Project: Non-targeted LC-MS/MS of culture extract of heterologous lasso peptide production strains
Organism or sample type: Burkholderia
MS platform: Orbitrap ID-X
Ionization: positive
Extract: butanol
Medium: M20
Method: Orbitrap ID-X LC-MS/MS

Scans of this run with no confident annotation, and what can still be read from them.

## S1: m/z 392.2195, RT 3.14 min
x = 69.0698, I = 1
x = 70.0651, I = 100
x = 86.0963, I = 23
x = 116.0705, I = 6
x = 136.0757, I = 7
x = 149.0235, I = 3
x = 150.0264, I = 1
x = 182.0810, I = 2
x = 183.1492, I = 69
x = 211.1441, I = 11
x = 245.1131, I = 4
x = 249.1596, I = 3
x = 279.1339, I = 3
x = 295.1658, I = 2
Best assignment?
[M+H]+ of C20H29N3O5; a weak lead is Pro-Leu-Tyr, CC(C)CC(NC(=O)C1CCCN1)C(=O)NC(Cc1ccc(O)cc1)C(=O)O or something close to it.
Chance of each structure for C20H29N3O5 [M+H]+: Pro-Ile-Tyr, CCC(C)C(NC(=O)C1CCCN1)C(=O)NC(Cc1ccc(O)cc1)C(=O)O 0.25; Pro-Leu-Tyr, CC(C)CC(NC(=O)C1CCCN1)C(=O)NC(Cc1ccc(O)cc1)C(=O)O 0.06; not listed 0.69
Assigned peaks: 70.0651: C4H8N+; 86.0963: C5H12N+; 116.0705: C5H10NO2+; 136.0757: C8H10NO+; 183.1492: C10H19N2O+; 211.1441: C11H19N2O2+ loss of C9H11NO3

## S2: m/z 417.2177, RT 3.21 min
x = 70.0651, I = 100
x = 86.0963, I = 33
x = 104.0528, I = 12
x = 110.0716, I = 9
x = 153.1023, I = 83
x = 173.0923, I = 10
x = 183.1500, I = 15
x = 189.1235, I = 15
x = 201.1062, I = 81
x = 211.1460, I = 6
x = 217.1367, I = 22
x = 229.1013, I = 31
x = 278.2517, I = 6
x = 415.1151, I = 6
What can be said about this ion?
Ion C18H33N4O5S+, likely [M+H]+ of C18H32N4O5S; structure open.
Chance of each structure for C18H32N4O5S [M+H]+: CSCCC(NC(=O)C1CCCN1)C(=O)NC(CC(C)C)C(=O)NCC(=O)O (in silico) 0.12; not listed 0.88
Assigned peaks: 70.0651: C4H8N+; 86.0963: C5H12N+; 104.0528: C4H10NS+; 110.0716: C5H8N3+; 153.1023: C8H13N2O+; 173.0923: C7H13N2O3+; 183.1500: C10H19N2O+; 189.1235: C8H17N2O3+; 201.1062: C9H17N2OS+; 217.1367: C10H21N2OS+

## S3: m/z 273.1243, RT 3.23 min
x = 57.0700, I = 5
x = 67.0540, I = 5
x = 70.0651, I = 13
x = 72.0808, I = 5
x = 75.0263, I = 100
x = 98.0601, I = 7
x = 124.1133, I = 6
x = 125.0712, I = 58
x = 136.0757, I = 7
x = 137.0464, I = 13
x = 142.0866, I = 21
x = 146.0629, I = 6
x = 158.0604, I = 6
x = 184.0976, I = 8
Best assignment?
Ion formula probably C15H17N2O3+. A better scan would help confirm this.
Chance of each structure for C15H16N2O3 [M+H]+: OCC(O)C(O)Cc1nccc2c1[nH]c1ccccc12 (in silico) 0.12; 4-(9H-Pyrido[3,4-b]indol-1-yl)-1,2,4-butanetriol, OCC(O)CC(O)c1nccc2c1[nH]c1ccccc12 0.03; not listed 0.85
Assigned peaks: 57.0700: C4H9+; 67.0540: C5H7+; 70.0651: C4H8N+; 72.0808: C4H10N+; 98.0601: C5H8NO+ loss of C10H9NO2; 125.0712: C6H9N2O+ loss of C9H8O2; 136.0757: C8H10NO+ loss of C7H7NO2; 137.0464: C7H7NO2+•; 142.0866: C7H12NO2+ loss of C8H5NO; 158.0604: C10H8NO+ loss of C5H9NO2; 184.0976: C9H14NO3+ loss of C6H3N

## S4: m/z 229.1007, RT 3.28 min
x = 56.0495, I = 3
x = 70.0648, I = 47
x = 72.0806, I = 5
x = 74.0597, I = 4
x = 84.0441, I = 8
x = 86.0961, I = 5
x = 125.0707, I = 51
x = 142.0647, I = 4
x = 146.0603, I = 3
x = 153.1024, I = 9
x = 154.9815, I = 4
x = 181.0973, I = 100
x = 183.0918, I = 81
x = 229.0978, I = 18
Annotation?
Losses from the precursor: CH4S to 181.0973. By mass alone: 153.1024 C8H13N2O+, 86.0961 C5H12N+, 84.0441 C4H6NO+, 72.0806 C4H10N+, 70.0648 C4H8N+.

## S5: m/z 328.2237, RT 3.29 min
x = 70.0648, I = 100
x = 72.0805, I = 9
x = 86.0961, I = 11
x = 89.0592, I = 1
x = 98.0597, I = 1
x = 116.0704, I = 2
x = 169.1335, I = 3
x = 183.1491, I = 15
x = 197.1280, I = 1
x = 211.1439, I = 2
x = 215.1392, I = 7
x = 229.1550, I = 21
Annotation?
[M+H]+ of C16H29N3O4; a weak lead is CCC(C)C(NC(=O)C1CCCN1C(=O)C(N)C(C)C)C(=O)O or something close to it.
Chance of each structure for C16H29N3O4 [M+H]+: Ile-Pro-Val, CCC(C)C(N)C(=O)N1CCCC1C(=O)NC(C(=O)O)C(C)C 0.28; Leu-Pro-Val, CC(C)CC(N)C(=O)N1CCCC1C(=O)NC(C(=O)O)C(C)C 0.10; CCC(C)C(NC(=O)C1CCCN1C(=O)C(N)C(C)C)C(=O)O 0.03; not listed 0.59
Assigned peaks: 70.0648: C4H8N+; 72.0805: C4H10N+; 86.0961: C5H12N+; 183.1491: C10H19N2O+ loss of C6H11NO3; 215.1392: C10H19N2O3+ loss of C6H11NO; 229.1550: C11H21N2O3+ loss of C5H9NO

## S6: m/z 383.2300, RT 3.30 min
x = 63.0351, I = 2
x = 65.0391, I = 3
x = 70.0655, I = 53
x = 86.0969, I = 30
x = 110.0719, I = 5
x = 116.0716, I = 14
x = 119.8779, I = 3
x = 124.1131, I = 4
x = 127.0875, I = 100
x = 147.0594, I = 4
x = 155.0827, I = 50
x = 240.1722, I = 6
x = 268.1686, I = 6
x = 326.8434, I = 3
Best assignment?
Ion C18H31N4O5+, likely [M+H]+ of C18H30N4O5; structure open. Likely class: Polypeptides. A better scan would help confirm this.
Chance of each structure for C18H30N4O5 [M+H]+: CCC(C)C(NC(=O)C1CCCN1C(=O)CN)C(=O)N1CCCC1C(=O)O 0.19; CC(C)CC(NC(=O)C1CCCN1C(=O)CN)C(=O)N1CCCC1C(=O)O (in silico) 0.07; not listed 0.74
Assigned peaks: 70.0655: C4H8N+; 86.0969: C5H12N+; 110.0719: C5H8N3+; 116.0716: C5H10NO2+; 127.0875: C6H11N2O+

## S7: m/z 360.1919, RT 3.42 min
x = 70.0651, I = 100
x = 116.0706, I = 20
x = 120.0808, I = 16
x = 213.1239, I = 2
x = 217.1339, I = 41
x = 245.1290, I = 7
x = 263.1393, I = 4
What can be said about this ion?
Likely Pro-Phe-Pro, O=C(NC(Cc1ccccc1)C(=O)N1CCCC1C(=O)O)C1CCCN1 or a close isomer (C19H25N3O4, [M+H]+). Likely class: Polypeptides.
Chance of each structure for C19H25N3O4 [M+H]+: Pro-Phe-Pro, O=C(NC(Cc1ccccc1)C(=O)N1CCCC1C(=O)O)C1CCCN1 0.75; Phe-Pro-Pro, NC(Cc1ccccc1)C(=O)N1CCCC1C(=O)N1CCCC1C(=O)O 0.05; not listed 0.20
Assigned peaks: 70.0651: C4H8N+; 116.0706: C5H10NO2+; 120.0808: C8H10N+; 217.1339: C13H17N2O+ loss of C6H9NO3; 245.1290: C14H17N2O2+ loss of C5H9NO2

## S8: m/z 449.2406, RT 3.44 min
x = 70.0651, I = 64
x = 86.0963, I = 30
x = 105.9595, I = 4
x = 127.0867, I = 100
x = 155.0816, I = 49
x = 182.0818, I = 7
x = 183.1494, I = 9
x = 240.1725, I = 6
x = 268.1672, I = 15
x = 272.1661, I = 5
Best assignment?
Ion C22H33N4O6+, likely [M+H]+ of C22H32N4O6; structure open. Likely class: Polypeptides.
Chance of each structure for C22H32N4O6 [M+H]+: CCC(C)C(NC(=O)C1CCCN1C(=O)CN)C(=O)NC(Cc1ccc(O)cc1)C(=O)O (in silico) 0.07; CC(C)CC(NC(=O)C1CCCN1C(=O)CN)C(=O)NC(Cc1ccc(O)cc1)C(=O)O (in silico) 0.03; not listed 0.90
Assigned peaks: 70.0651: C4H8N+; 86.0963: C5H12N+; 127.0867: C6H11N2O+; 155.0816: C7H11N2O2+; 182.0818: C9H12NO3+; 183.1494: C10H19N2O+

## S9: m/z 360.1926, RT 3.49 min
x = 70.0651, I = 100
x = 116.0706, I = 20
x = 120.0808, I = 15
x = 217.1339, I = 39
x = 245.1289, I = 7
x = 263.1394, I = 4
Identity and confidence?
Likely Pro-Phe-Pro, O=C(NC(Cc1ccccc1)C(=O)N1CCCC1C(=O)O)C1CCCN1 or a close isomer (C19H25N3O4, [M+H]+). Likely class: Polypeptides.
Chance of each structure for C19H25N3O4 [M+H]+: Pro-Phe-Pro, O=C(NC(Cc1ccccc1)C(=O)N1CCCC1C(=O)O)C1CCCN1 0.75; Phe-Pro-Pro, NC(Cc1ccccc1)C(=O)N1CCCC1C(=O)N1CCCC1C(=O)O 0.05; not listed 0.20
Assigned peaks: 70.0651: C4H8N+; 116.0706: C5H10NO2+; 120.0808: C8H10N+; 217.1339: C13H17N2O+ loss of C6H9NO3; 245.1289: C14H17N2O2+ loss of C5H9NO2; 263.1394: C14H19N2O3+ loss of C5H7NO

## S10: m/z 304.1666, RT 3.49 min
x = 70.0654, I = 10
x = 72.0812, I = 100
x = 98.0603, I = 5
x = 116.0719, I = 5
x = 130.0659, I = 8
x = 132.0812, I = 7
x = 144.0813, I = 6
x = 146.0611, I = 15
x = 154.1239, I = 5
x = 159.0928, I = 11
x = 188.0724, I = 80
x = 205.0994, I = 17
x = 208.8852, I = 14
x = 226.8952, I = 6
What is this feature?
The ion is C16H22N3O3+. A better scan would help confirm this.

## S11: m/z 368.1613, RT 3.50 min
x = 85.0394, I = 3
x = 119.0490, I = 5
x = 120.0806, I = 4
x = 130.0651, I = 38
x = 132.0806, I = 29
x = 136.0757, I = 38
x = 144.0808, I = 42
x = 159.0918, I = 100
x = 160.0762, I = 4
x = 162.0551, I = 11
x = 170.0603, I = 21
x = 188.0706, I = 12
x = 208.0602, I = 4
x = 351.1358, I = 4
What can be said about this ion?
Likely Tryptophyltyrosine, NC(Cc1c[nH]c2ccccc12)C(=O)NC(Cc1ccc(O)cc1)C(=O)O or a close isomer (C20H21N3O4, [M+H]+). Likely class: Carboxylic acids and derivatives.
Chance of each structure for C20H21N3O4 [M+H]+: Tryptophyltyrosine, NC(Cc1c[nH]c2ccccc12)C(=O)NC(Cc1ccc(O)cc1)C(=O)O 0.72; YW dipeptide, NC(Cc1ccc(O)cc1)C(=O)NC(Cc1c[nH]c2ccccc12)C(=O)O 0.04; not listed 0.24
Assigned peaks: 119.0490: C8H7O+; 120.0806: C8H10N+; 130.0651: C9H8N+; 132.0806: C9H10N+; 136.0757: C8H10NO+; 144.0808: C10H10N+; 159.0918: C10H11N2+; 162.0551: C9H8NO2+; 170.0603: C11H8NO+ loss of C9H14N2O3; 188.0706: C11H10NO2+ loss of C9H12N2O2; 208.0602: C10H10NO4+ loss of C10H12N2

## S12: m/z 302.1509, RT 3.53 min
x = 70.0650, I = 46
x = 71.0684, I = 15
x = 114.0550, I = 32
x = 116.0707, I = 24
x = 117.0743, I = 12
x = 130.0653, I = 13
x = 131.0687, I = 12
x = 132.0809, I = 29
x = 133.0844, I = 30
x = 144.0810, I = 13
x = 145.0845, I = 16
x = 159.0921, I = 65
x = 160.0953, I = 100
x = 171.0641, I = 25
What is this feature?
The ion is C16H20N3O3+. Likely class: Carboxylic acids and derivatives.
Assigned peaks: 70.0650: C4H8N+; 114.0550: C5H8NO2+ loss of C11H12N2O; 116.0707: C5H10NO2+ loss of C11H10N2O; 130.0653: C9H8N+ loss of C7H12N2O3; 132.0809: C9H10N+ loss of C7H10N2O3; 144.0810: C10H10N+ loss of C6H10N2O3; 159.0921: C10H11N2+ loss of C6H9NO3; 171.0641: C6H9N3O3+•

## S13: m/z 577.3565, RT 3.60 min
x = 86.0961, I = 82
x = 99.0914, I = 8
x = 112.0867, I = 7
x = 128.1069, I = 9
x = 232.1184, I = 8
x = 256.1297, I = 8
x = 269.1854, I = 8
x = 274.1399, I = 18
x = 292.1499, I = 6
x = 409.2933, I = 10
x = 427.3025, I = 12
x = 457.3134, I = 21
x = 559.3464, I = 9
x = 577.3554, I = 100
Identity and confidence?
Losses from the precursor: H2O to 559.3464. By mass alone: 128.1069 C7H14NO+, 112.0867 C5H10N3+, 99.0914 C5H11N2+, 86.0961 C5H12N+. Formula candidates: C25H49N6O9+ 0.37.

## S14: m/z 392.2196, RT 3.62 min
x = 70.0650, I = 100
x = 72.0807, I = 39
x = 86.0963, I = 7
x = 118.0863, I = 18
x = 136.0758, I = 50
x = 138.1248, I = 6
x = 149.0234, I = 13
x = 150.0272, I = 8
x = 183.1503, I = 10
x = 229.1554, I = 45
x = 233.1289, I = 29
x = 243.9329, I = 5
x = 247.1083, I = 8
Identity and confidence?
[M+H]+ of C20H29N3O5; a weak lead is Tyr-Pro-Ile, CCC(C)C(NC(=O)C1CCCN1C(=O)C(N)Cc1ccc(O)cc1)C(=O)O or something close to it.
Chance of each structure for C20H29N3O5 [M+H]+: Tyr-Pro-Ile, CCC(C)C(NC(=O)C1CCCN1C(=O)C(N)Cc1ccc(O)cc1)C(=O)O 0.18; Tyr-Pro-Leu, CC(C)CC(NC(=O)C1CCCN1C(=O)C(N)Cc1ccc(O)cc1)C(=O)O 0.18; not listed 0.64
Assigned peaks: 70.0650: C4H8N+; 72.0807: C4H10N+; 86.0963: C5H12N+; 118.0863: C5H12NO2+; 136.0758: C8H10NO+; 149.0234: C8H5O3+; 229.1554: C11H21N2O3+ loss of C9H9NO2; 233.1289: C13H17N2O2+ loss of C7H13NO3; 247.1083: C13H15N2O3+ loss of C7H15NO2

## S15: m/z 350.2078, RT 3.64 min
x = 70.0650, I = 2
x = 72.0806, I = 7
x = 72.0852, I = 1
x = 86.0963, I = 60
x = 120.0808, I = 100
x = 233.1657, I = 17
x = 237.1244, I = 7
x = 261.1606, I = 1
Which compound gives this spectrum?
[M+H]+ of C18H27N3O4; a weak lead is Phe-Ile-Ala, CCC(C)C(NC(=O)C(N)Cc1ccccc1)C(=O)NC(C)C(=O)O or something close to it. Likely class: Polypeptides.
Chance of each structure for C18H27N3O4 [M+H]+: Phe-Ile-Ala, CCC(C)C(NC(=O)C(N)Cc1ccccc1)C(=O)NC(C)C(=O)O 0.06; Leu-Phe-Ala, CC(C)CC(N)C(=O)NC(Cc1ccccc1)C(=O)NC(C)C(=O)O 0.06; Ile-Phe-Ala, CCC(C)C(N)C(=O)NC(Cc1ccccc1)C(=O)NC(C)C(=O)O 0.04; Phe-Ala-Ile, CCC(C)C(NC(=O)C(C)NC(=O)C(N)Cc1ccccc1)C(=O)O 0.03; not listed 0.81
Assigned peaks: 72.0806: C4H10N+; 86.0963: C5H12N+; 120.0808: C8H10N+; 233.1657: C14H21N2O+ loss of C4H7NO3; 237.1244: C12H17N2O3+ loss of C6H11NO
